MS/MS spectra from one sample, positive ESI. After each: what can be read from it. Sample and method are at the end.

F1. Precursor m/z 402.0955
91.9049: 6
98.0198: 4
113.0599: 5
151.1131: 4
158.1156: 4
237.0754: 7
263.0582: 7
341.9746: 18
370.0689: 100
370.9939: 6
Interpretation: Precursor loses CH4O to 370.0689. By mass alone: 113.0599 C6H9O2+. Retention time: 4.1 min.

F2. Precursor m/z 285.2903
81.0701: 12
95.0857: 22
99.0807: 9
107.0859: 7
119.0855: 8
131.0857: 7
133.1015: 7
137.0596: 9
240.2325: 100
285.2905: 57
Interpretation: Tentatively N-[3-(Dimethylamino)propyl]dodecanamide, CCCCCCCCCCCC(=O)NCCCN(C)C or a related isomer (C17H36N2O, [M+H]+). Retention time: 4.1 min.
Peak formulas, by exact mass: 81.0701: C6H9+ | 95.0857: C7H11+ | 99.0807: C6H11O+ | 107.0859: C8H11+ | 119.0855: C9H11+ | 133.1015: C10H13+ | 240.2325: C15H30NO+ (loss of C2H7N) | 285.2905: precursor
Possible structures for C17H36N2O [M+H]+ (probability): N-[3-(Dimethylamino)propyl]dodecanamide, CCCCCCCCCCCC(=O)NCCCN(C)C: 55% | something else: 45%

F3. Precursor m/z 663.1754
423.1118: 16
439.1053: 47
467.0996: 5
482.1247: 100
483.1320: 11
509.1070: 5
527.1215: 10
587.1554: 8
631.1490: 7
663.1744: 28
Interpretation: Best ion formula, uncertain: C38H28N2NaO8+. Another ion of the same compound would help confirm this. Retention time: 4.3 min.
Peak formulas, by exact mass: 439.1053: C27H16N2NaO3+ | 467.0996: C28H16N2NaO4+ | 482.1247: C28H20NO7+ | 483.1320: C29H20N2NaO4+ | 527.1215: C30H20N2NaO6+ | 631.1490: C37H24N2NaO7+ (loss of CH4O) | 663.1744: precursor

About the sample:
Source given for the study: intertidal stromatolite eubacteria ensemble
Acquired on: Q Exactive
Preparation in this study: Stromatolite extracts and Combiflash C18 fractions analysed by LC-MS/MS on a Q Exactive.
Setting: intertidal pool
Title: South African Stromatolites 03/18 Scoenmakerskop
